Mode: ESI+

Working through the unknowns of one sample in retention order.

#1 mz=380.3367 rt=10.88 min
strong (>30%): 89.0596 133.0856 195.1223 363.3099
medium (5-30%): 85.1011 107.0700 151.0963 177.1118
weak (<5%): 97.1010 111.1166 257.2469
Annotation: Likely 3,6,9,12-Tetraoxatetracosan-1-ol, CCCCCCCCCCCCOCCOCCOCCOCCO or a close isomer (C20H42O5, [M+NH4]+). Likely class: Organooxygen compounds. Confidence 0.83.
Peaks:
  85.1011: C6H13+
  107.0700: C4H11O3+
  151.0963: C6H15O4+
  195.1223: C8H19O5+
  363.3099: C20H43O5+ (loss of NH3)
Possible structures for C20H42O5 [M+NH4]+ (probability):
  3,6,9,12-Tetraoxatetracosan-1-ol, CCCCCCCCCCCCOCCOCCOCCOCCO 0.83
  2-[2-[2-[2-(3-methylundecoxy)ethoxy]ethoxy]ethoxy]ethanol, CCCCCCCCC(C)CCOCCOCCOCCOCCO 0.06
  not listed 0.11

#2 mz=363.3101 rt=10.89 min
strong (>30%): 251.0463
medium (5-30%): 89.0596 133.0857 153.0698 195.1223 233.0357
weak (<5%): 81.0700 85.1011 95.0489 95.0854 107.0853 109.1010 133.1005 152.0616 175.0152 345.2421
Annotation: Composition C20H43O5+; not identified further. Some main peaks are unassigned, so the spectrum may be mixed.

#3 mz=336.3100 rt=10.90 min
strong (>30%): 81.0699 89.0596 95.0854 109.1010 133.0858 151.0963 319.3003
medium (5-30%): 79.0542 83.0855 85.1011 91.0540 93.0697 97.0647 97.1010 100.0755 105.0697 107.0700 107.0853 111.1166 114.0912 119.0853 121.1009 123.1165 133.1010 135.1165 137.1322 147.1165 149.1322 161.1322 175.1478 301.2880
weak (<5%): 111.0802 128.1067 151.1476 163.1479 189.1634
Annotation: Likely Triethylene Glycol Monododecyl Ether, CCCCCCCCCCCCOCCOCCOCCO or a close isomer (C18H38O4, [M+NH4]+). Likely class: Organooxygen compounds. Confidence 0.78.
Peaks:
  79.0542: C6H7+
  81.0699: C6H9+
  83.0855: C6H11+
  85.1011: C6H13+
  91.0540: C7H7+
  93.0697: C7H9+
  95.0854: C7H11+
  97.0647: C6H9O+
  97.1010: C7H13+
  105.0697: C8H9+
  107.0700: C4H11O3+
  107.0853: C8H11+
  109.1010: C8H13+
  111.0802: C7H11O+
  111.1166: C8H15+
  119.0853: C9H11+
  123.1165: C9H15+
  135.1165: C10H15+
  137.1322: C10H17+
  147.1165: C11H15+
  149.1322: C11H17+
  151.0963: C6H15O4+
  161.1322: C12H17+
  175.1478: C13H19+
Possible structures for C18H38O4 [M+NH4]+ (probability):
  Triethylene Glycol Monododecyl Ether, CCCCCCCCCCCCOCCOCCOCCO 0.78
  2-[2-[2-(3-methylundecoxy)ethoxy]ethoxy]ethanol, CCCCCCCCC(C)CCOCCOCCOCCO 0.03
  not listed 0.19

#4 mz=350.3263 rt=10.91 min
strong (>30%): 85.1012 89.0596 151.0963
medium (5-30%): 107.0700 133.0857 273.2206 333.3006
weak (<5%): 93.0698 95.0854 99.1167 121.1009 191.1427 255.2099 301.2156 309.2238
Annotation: [M+NH4]+ of C19H40O4; a weak lead is 2-[2-(2-tridecoxyethoxy)ethoxy]ethanol, CCCCCCCCCCCCCOCCOCCOCCO or something close to it. Likely class: Organooxygen compounds. Confidence 0.56.
Peaks:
  85.1012: C6H13+
  99.1167: C7H15+
  107.0700: C4H11O3+
  151.0963: C6H15O4+
Possible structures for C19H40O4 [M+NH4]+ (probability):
  2-[2-(2-tridecoxyethoxy)ethoxy]ethanol, CCCCCCCCCCCCCOCCOCCOCCO 0.56
  not listed 0.44

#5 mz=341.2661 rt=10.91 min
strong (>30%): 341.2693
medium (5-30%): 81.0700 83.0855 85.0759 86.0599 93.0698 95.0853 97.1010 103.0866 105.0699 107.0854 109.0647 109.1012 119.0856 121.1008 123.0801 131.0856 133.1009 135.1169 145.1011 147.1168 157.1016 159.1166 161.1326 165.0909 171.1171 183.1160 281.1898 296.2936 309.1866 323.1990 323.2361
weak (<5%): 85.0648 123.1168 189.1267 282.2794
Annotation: Small ions: 135.1169 C10H15+, 131.0856 C10H11+, 123.1168 C9H15+, 123.0801 C8H11O+, 119.0856 C9H11+, 109.1012 C8H13+, 109.0647 C7H9O+, 107.0854 C8H11+, 105.0699 C8H9+, 103.0866 C4H11N2O+, 97.1010 C7H13+, 95.0853 C7H11+, 93.0698 C7H9+, 86.0599 C4H8NO+, 85.0759 C4H9N2+, 85.0648 C5H9O+, 83.0855 C6H11+, 81.0700 C6H9+.

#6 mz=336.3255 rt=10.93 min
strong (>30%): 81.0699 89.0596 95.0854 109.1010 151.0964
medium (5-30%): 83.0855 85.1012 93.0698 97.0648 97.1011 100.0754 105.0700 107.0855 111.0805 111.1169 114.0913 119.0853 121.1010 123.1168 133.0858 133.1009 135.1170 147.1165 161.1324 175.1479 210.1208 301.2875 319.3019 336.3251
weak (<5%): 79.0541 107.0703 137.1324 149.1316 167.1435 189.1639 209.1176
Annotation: Tentative composition C22H42NO+. Confidence 0.87.
Peaks:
  79.0541: C6H7+
  81.0699: C6H9+
  83.0855: C6H11+
  85.1012: C6H13+
  93.0698: C7H9+
  95.0854: C7H11+
  97.0648: C6H9O+
  97.1011: C7H13+
  100.0754: C5H10NO+
  105.0700: C8H9+
  107.0855: C8H11+
  109.1010: C8H13+
  111.0805: C7H11O+
  111.1169: C8H15+
  114.0913: C6H12NO+
  119.0853: C9H11+
  123.1168: C9H15+
  135.1170: C10H15+
  137.1324: C10H17+
  147.1165: C11H15+
  149.1316: C11H17+
  161.1324: C12H17+
  175.1479: C13H19+
  301.2875: C22H37+ (loss of H2O + NH3)
  336.3251: C22H42NO+ (precursor)

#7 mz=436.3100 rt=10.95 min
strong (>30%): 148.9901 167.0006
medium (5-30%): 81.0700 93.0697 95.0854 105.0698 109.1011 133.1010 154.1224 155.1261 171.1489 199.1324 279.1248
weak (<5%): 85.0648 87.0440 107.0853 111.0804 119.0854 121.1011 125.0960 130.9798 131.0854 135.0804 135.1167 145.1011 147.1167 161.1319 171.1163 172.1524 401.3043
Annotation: Tentative composition C22H46NO5S+. This scan alone may not settle the call. Confidence 0.66.
Peaks:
  81.0700: C6H9+
  93.0697: C7H9+
  95.0854: C7H11+
  105.0698: C8H9+
  107.0853: C8H11+
  109.1011: C8H13+
  130.9798: C4H3O3S+
  147.1167: C11H15+
  148.9901: C4H5O4S+
  154.1224: C9H16NO+
  167.0006: C4H7O5S+
  199.1324: C11H19O3+
  279.1248: C12H23O5S+

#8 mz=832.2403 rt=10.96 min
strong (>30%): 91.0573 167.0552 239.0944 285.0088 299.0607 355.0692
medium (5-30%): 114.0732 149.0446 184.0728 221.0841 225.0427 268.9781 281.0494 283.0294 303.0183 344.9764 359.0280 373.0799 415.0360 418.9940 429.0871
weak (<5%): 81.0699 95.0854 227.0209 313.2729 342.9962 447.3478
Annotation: Reads as siloxane background ion. Confidence 0.95.

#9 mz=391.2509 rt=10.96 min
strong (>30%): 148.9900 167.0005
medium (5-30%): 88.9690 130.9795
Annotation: C20H39O5S+; most likely C20H38O5S as [M+H]+. No structure assigned. Confidence 0.88.
Peaks:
  88.9690: C2HO2S+
  130.9795: C4H3O3S+
  148.9900: C4H5O4S+
  167.0005: C4H7O5S+
Possible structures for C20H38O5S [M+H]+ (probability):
  CCCCC(CC)COC(=O)CS(=O)CC(=O)OCC(CC)CCCC (in silico) 0.13
  bis(2-ethylhexyl) 2-hydroxysulfanylbutanedioate, CCCCC(CC)COC(=O)CC(SO)C(=O)OCC(CC)CCCC 0.04
  not listed 0.83

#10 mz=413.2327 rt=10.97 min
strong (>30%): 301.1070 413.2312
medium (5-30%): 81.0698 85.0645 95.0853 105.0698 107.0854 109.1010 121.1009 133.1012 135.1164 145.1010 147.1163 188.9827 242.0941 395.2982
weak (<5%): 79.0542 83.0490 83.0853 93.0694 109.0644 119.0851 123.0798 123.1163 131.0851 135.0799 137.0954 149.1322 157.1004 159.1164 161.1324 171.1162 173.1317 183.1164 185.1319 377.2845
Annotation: Tentative composition C20H38NaO5S+. This scan alone may not settle the call. Confidence 0.72.
Peaks:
  79.0542: C6H7+
  81.0698: C6H9+
  83.0490: C5H7O+
  83.0853: C6H11+
  85.0645: C5H9O+
  93.0694: C7H9+
  95.0853: C7H11+
  105.0698: C8H9+
  107.0854: C8H11+
  109.0644: C7H9O+
  109.1010: C8H13+
  119.0851: C9H11+
  123.0798: C8H11O+
  123.1163: C9H15+
  131.0851: C10H11+
  135.0799: C9H11O+
  135.1164: C10H15+
  137.0954: C9H13O+
  147.1163: C11H15+
  149.1322: C11H17+
  157.1004: C12H13+
  159.1164: C12H15+
  161.1324: C12H17+
  171.1162: C13H15+
  173.1317: C13H17+
  183.1164: C14H15+
  185.1319: C14H17+
  188.9827: C4H6NaO5S+
  301.1070: C12H22NaO5S+
  413.2312: C20H38NaO5S+ (precursor)

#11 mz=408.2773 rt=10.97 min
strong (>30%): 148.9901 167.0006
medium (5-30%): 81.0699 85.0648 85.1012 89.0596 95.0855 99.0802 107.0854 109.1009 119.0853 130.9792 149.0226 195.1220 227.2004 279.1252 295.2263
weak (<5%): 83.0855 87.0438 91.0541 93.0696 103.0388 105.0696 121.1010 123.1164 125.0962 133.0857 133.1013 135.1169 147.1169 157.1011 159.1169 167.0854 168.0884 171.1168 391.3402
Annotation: Tentative composition C20H42NO5S+. Another ion of the same compound would help confirm this. Confidence 0.84.
Peaks:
  81.0699: C6H9+
  85.0648: C5H9O+
  85.1012: C6H13+
  87.0438: C4H7O2+
  91.0541: C7H7+
  93.0696: C7H9+
  95.0855: C7H11+
  99.0802: C6H11O+
  103.0388: C4H7O3+
  105.0696: C8H9+
  107.0854: C8H11+
  109.1009: C8H13+
  119.0853: C9H11+
  130.9792: C4H3O3S+
  147.1169: C11H15+
  148.9901: C4H5O4S+
  159.1169: C12H15+
  167.0006: C4H7O5S+
  167.0854: C13H11+
  195.1220: C8H19O5+
  227.2004: C14H27O2+
  279.1252: C12H23O5S+
  295.2263: C18H31O3+

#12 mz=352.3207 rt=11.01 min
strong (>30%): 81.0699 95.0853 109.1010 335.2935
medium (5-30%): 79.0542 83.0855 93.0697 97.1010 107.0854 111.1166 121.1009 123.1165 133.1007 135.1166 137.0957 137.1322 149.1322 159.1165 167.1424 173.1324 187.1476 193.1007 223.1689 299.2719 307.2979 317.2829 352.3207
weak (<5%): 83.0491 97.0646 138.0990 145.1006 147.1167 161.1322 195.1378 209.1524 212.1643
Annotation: C22H42NO2+; most likely C22H38O2 as [M+NH4]+. No structure assigned. Confidence 0.77.
Peaks:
  79.0542: C6H7+
  81.0699: C6H9+
  83.0855: C6H11+
  93.0697: C7H9+
  95.0853: C7H11+
  97.1010: C7H13+
  107.0854: C8H11+
  109.1010: C8H13+
  111.1166: C8H15+
  123.1165: C9H15+
  135.1166: C10H15+
  137.0957: C9H13O+
  137.1322: C10H17+
  149.1322: C11H17+
  159.1165: C12H15+
  161.1322: C12H17+
  167.1424: C11H19O+
  173.1324: C13H17+
  187.1476: C14H19+
  195.1378: C12H19O2+
  209.1524: C13H21O2+
  212.1643: C12H22NO2+
  223.1689: C14H23O2+
  299.2719: C22H35+ (loss of 2 H2O + NH3)
  317.2829: C22H37O+ (loss of H2O + NH3)
  335.2935: C22H39O2+ (loss of NH3)
  352.3207: C22H42NO2+ (precursor)

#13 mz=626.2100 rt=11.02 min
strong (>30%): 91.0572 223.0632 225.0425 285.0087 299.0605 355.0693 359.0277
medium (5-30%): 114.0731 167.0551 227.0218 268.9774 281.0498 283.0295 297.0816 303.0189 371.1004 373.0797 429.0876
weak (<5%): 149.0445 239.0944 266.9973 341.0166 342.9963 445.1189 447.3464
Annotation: Reads as siloxane background ion. Confidence 0.95.

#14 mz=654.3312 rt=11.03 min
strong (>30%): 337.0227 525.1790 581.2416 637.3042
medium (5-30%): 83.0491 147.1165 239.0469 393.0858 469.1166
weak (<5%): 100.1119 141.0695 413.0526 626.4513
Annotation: Tentatively CC(C)(C)c1ccc(OP2(=O)OCC3(CO2)COP(=O)(Oc2ccc(C(C)(C)C)cc2C(C)(C)C)OC3)c(C(C)(C)C)c1 (C33H50O8P2, [M+NH4]+). Likely class: Organic phosphoric acids and derivatives. Confidence 0.66.
Peaks:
  83.0491: C5H7O+
  147.1165: C11H15+
  239.0469: C11H12O4P+
  337.0227: C11H15O8P2+
  393.0858: C15H23O8P2+
  469.1166: C21H27O8P2+
  525.1790: C25H35O8P2+
  581.2416: C29H43O8P2+ (loss of C4H11N)
  637.3042: C33H51O8P2+ (loss of NH3)
Possible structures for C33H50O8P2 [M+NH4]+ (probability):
  CC(C)(C)c1ccc(OP2(=O)OCC3(CO2)COP(=O)(Oc2ccc(C(C)(C)C)cc2C(C)(C)C)OC3)c(C(C)(C)C)c1 0.66
  not listed 0.34

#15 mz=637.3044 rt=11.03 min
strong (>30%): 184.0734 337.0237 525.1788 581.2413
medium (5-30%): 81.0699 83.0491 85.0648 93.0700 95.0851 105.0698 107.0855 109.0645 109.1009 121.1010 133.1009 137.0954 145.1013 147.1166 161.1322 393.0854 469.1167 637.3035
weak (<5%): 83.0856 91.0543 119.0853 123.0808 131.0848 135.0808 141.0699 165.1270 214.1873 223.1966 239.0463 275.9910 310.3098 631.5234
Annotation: Precursor loses C4H8 to 581.2413. Small ions: 161.1322 C12H17+, 147.1166 C11H15+, 137.0954 C9H13O+, 109.1009 C8H13+, 109.0645 C7H9O+, 107.0855 C8H11+, 105.0698 C8H9+, 95.0851 C7H11+, 93.0700 C7H9+, 85.0648 C5H9O+, 83.0491 C5H7O+, 81.0699 C6H9+. Candidate ion formulas, none certain: C28H46N4NaO11+, score 0.18.
